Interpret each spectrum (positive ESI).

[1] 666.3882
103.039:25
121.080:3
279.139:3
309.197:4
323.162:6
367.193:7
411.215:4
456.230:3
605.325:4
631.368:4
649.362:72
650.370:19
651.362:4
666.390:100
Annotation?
Ion formula probably C28H60NO16+. It comes off at 6.3 min.
Assigned peaks: 103.039: C4H7O3+; 279.139: C19H19O2+; 323.162: C21H23O3+; 649.362: C28H57O16+ loss of NH3; 666.390: C28H60NO16+ (precursor)

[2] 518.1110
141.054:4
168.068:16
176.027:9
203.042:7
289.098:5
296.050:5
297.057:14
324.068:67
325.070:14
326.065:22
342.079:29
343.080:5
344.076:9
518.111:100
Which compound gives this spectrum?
Tentatively 1-hydroxymidazolam beta-glucuronide, O=C(O)C1OC(OCc2ncc3n2-c2ccc(Cl)cc2C(c2ccccc2F)=NC3)C(O)C(O)C1O or a related isomer (C24H21ClFN3O7, [M+H]+). Class: Benzodiazepines. It comes off at 6.4 min.
Assigned peaks: 203.042: C4H12ClN2O5+; 342.079: C18H14ClFN3O+; 518.111: C24H22ClFN3O7+ (precursor)
Ranked candidates for C24H21ClFN3O7 [M+H]+: 1-hydroxymidazolam beta-glucuronide, O=C(O)C1OC(OCc2ncc3n2-c2ccc(Cl)cc2C(c2ccccc2F)=NC3)C(O)C(O)C1O, p=0.65; 4-hydroxymidazolam beta-glucuronide, Cc1ncc2n1-c1ccc(Cl)cc1C(c1ccccc1F)=NC2OC1OC(C(=O)O)C(O)C(O)C1O, p=0.05; something else, p=0.30

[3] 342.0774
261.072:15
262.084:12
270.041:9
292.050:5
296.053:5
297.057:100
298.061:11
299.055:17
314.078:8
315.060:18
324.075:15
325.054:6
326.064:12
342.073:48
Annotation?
Precursor loses CH3NO to 297.057. Ranked ion formulas (unconfirmed): C14H16NO9+ (score 0.19, explains 58%). It comes off at 6.4 min.

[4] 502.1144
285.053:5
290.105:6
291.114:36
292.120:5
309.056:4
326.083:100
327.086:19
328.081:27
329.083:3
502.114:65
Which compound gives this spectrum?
[M+H]+ of C24H21ClFN3O6; best candidate, uncertain: Cc1n2c(c[n+]1C1OC(C(=O)[O-])C(O)C(O)C1O)CN=C(c1ccccc1F)c1cc(Cl)ccc1-2. Class: Benzodiazepines. It comes off at 6.5 min.
Assigned peaks: 326.083: C18H14ClFN3+; 502.114: C24H22ClFN3O6+ (precursor)
Ranked candidates for C24H21ClFN3O6 [M+H]+: Cc1n2c(c[n+]1C1OC(C(=O)[O-])C(O)C(O)C1O)CN=C(c1ccccc1F)c1cc(Cl)ccc1-2, p=0.68; something else, p=0.32

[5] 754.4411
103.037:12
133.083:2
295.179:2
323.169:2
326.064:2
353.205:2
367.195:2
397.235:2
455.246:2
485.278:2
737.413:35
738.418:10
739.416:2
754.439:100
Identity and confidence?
Precursor loses NH3 to 737.413. Ranked ion formulas (unconfirmed): C45H60N3O7+ (score 0.16, explains 97%). It comes off at 6.5 min.

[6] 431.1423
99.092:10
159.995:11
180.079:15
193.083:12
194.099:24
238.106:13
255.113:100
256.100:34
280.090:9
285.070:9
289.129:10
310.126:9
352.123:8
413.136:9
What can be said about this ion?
Precursor loses C6H8O6 to 255.113. Low-mass fragments fit 99.092 C5H11N2+. It comes off at 6.8 min.

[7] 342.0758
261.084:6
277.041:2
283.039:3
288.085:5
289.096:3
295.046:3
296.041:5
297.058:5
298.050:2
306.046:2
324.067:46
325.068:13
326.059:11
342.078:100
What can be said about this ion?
[M+H]+ of C18H13ClFN3O; best candidate, uncertain: alpha-Hydroxymidazolam, OCc1ncc2n1-c1ccc(Cl)cc1C(c1ccccc1F)=NC2. It comes off at 7.1 min.
Assigned peaks: 261.084: C17H10FN2+ loss of CH4ClNO; 297.058: C17H11ClFN2+ loss of CH3NO; 324.067: C18H12ClFN3+ loss of H2O; 342.078: C18H14ClFN3O+ (precursor)
Ranked candidates for C18H13ClFN3O [M+H]+: alpha-Hydroxymidazolam, OCc1ncc2n1-c1ccc(Cl)cc1C(c1ccccc1F)=NC2, p=0.63; something else, p=0.37

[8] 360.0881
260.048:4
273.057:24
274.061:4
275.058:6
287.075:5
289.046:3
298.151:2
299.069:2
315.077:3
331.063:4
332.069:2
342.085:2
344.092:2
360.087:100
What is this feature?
Ion formula probably C18H16ClFN3O2+. This ion alone may not settle the call. It comes off at 7.1 min.
Assigned peaks: 260.048: C14H11ClNO2+; 273.057: C15H11ClFN2+ loss of C3H5NO2; 275.058: C14H12ClN2O2+ loss of C4H4FN; 287.075: C16H13ClFN2+ loss of C2H3NO2; 331.063: C17H13ClFN2O2+ loss of CH3N; 360.087: C18H16ClFN3O2+ (precursor)

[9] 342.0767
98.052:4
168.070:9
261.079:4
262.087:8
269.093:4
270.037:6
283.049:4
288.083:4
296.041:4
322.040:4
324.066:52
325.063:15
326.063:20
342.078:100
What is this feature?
[M+H]+ of C18H13ClFN3O; best candidate, uncertain: alpha-Hydroxymidazolam, OCc1ncc2n1-c1ccc(Cl)cc1C(c1ccccc1F)=NC2. Class: Benzodiazepines. It comes off at 7.1 min.
Assigned peaks: 324.066: C18H12ClFN3+ loss of H2O; 342.078: C18H14ClFN3O+ (precursor)
Ranked candidates for C18H13ClFN3O [M+H]+: alpha-Hydroxymidazolam, OCc1ncc2n1-c1ccc(Cl)cc1C(c1ccccc1F)=NC2, p=0.63; 4-hydroxymidazolam, Cc1ncc2n1-c1ccc(Cl)cc1C(c1ccccc1F)=NC2O, p=0.09; something else, p=0.28

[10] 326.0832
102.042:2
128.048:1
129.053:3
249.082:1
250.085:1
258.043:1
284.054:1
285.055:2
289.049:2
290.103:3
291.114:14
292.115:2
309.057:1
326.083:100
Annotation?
[M+H]+ of C18H13ClFN3; best candidate, uncertain: Midazolam, Cc1ncc2n1-c1ccc(Cl)cc1C(c1ccccc1F)=NC2. Class: Benzodiazepines. It comes off at 7.2 min.
Assigned peaks: 128.048: C9H6N+; 249.082: C16H10FN2+ loss of C2H4ClN; 285.055: C16H11ClFN2+ loss of C2H3N; 309.057: C18H11ClFN2+ loss of NH3; 326.083: C18H14ClFN3+ (precursor)
Ranked candidates for C18H13ClFN3 [M+H]+: Midazolam, Cc1ncc2n1-c1ccc(Cl)cc1C(c1ccccc1F)=NC2, p=0.61; Cc1cc2n(n1)-c1ccc(Cl)cc1C(c1ccccc1F)=NC2 (in silico), p=0.04; something else, p=0.35

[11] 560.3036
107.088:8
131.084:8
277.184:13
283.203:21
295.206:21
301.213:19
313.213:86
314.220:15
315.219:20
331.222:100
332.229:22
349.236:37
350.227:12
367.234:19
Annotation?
Ion formula probably C27H46NO11+. It comes off at 7.3 min.
Assigned peaks: 131.084: C10H11+; 283.203: C20H27O+; 295.206: C21H27O+; 301.213: C20H29O2+; 331.222: C21H31O3+; 349.236: C21H33O4+

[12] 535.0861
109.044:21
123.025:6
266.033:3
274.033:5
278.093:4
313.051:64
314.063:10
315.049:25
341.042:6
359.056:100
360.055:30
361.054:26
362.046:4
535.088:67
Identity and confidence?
Ion formula probably C24H21ClFN2O9+. It comes off at 7.6 min.
Assigned peaks: 109.044: C7H6F+; 535.088: C24H21ClFN2O9+ (precursor)

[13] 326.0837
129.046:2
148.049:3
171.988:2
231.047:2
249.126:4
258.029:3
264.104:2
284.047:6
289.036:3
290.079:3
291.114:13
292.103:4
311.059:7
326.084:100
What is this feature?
[M+H]+ of C18H13ClFN3; best candidate, uncertain: Midazolam, Cc1ncc2n1-c1ccc(Cl)cc1C(c1ccccc1F)=NC2. It comes off at 7.7 min.

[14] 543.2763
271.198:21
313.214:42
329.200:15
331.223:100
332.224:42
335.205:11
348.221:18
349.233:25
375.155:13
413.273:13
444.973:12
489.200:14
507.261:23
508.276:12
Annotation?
Ion formula probably C27H43O11+. It comes off at 7.7 min.

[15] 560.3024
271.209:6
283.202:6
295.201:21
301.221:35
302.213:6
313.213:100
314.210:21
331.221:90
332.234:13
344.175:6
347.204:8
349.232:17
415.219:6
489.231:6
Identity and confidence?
Ion formula probably C27H46NO11+. It comes off at 7.9 min.

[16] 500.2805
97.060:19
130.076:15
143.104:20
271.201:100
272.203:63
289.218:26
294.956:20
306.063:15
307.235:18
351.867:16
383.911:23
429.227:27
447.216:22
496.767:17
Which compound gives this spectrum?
Ion formula probably C25H42NO9+. The call may need more than this one scan. Some main peaks are unassigned, so the spectrum may be mixed. It comes off at 8.0 min.

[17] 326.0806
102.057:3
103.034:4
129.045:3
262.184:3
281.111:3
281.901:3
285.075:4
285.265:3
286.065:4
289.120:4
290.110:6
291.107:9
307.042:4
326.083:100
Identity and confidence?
Ion formula probably C18H14ClFN3+. This scan alone may not settle the call. It comes off at 8.1 min.

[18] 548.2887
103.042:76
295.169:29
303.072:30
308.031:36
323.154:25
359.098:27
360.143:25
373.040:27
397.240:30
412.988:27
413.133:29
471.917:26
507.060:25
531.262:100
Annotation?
Precursor loses NH3 to 531.262. Ranked ion formulas (unconfirmed): C35H38N3O3+ (score 0.14, explains 55%). It comes off at 8.2 min.

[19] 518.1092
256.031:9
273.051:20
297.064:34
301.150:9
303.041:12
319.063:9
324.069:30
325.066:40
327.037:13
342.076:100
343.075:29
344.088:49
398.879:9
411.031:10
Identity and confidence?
Precursor loses C6H8O6 to 342.076. Ranked ion formulas (unconfirmed): C24H24NO10S+ (score 0.24, explains 86%). It comes off at 8.5 min.

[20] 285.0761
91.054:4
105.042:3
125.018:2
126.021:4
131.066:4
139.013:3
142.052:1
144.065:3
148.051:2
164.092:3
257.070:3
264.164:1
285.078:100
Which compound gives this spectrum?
No confident match or formula. It comes off at 8.6 min.

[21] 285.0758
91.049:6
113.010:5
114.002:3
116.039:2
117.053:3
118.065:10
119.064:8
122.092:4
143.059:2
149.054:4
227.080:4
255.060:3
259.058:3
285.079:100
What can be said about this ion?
Low-mass fragments fit 118.065 C8H8N+, 117.053 C5H9O3+. It comes off at 8.9 min.

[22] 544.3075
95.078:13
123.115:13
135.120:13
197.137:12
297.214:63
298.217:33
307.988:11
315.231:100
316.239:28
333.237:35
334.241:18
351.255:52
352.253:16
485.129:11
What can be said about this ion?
Ion formula probably C27H46NO10+. It comes off at 9.2 min.
Assigned peaks: 123.115: C9H15+; 298.217: C20H28NO+; 315.231: C21H31O2+

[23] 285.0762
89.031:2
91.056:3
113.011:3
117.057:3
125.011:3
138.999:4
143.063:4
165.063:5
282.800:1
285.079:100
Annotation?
Ion formula probably C16H14ClN2O+. It comes off at 9.3 min.

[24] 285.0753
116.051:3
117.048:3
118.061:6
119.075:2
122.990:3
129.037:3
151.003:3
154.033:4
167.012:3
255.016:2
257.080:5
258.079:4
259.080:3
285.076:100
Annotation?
Precursor loses CO to 257.080. It comes off at 9.5 min.

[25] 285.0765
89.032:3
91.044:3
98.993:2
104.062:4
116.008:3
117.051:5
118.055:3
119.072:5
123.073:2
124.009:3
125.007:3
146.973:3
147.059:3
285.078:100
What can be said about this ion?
Ion formula probably C16H14ClN2O+. This scan alone may not settle the call. It comes off at 9.9 min.

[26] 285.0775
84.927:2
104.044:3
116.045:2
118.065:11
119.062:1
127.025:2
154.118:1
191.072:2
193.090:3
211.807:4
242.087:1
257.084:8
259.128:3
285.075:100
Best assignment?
C16H14ClN2O+; most likely C16H13ClN2O as [M+H]+. No structure assigned. It comes off at 10.0 min.

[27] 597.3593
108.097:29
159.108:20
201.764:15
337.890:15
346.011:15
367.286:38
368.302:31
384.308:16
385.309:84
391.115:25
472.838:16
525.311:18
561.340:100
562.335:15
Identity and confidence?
Ion formula probably C32H53O10+. This scan alone may not settle the call. Some main peaks are unassigned, so the spectrum may be mixed. It comes off at 10.0 min.

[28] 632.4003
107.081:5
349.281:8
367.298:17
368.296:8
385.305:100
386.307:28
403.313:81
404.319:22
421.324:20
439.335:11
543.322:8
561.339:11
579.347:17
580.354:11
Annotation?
Composition C32H58NO11+; not identified further. This ion alone may not settle the call. It comes off at 10.1 min.

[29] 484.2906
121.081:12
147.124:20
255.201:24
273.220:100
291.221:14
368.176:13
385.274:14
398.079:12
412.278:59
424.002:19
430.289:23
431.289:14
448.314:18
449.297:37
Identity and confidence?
Ion formula probably C25H42NO8+. It comes off at 10.2 min.

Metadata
Organism: Homo sapiens
Mass spectrometer: micrOTOF-Q II
Study design: Hospitalized patients with moderate or severe COVID-19 were enrolled in a randomized trial of chloroquine plus placebo versus chloroquine plus colchicine. Blood samples were profiled by LC-MS metabolomics to describe the clinical profile and systemic inflammation.
Method: reverse phase C18, ESI positive, micrOTOF-Q II
Material: blood
Clinical group: COVID-19 (SARS-CoV-2), hospitalized
Extract: acetonitrile-methanol (1:1)
Data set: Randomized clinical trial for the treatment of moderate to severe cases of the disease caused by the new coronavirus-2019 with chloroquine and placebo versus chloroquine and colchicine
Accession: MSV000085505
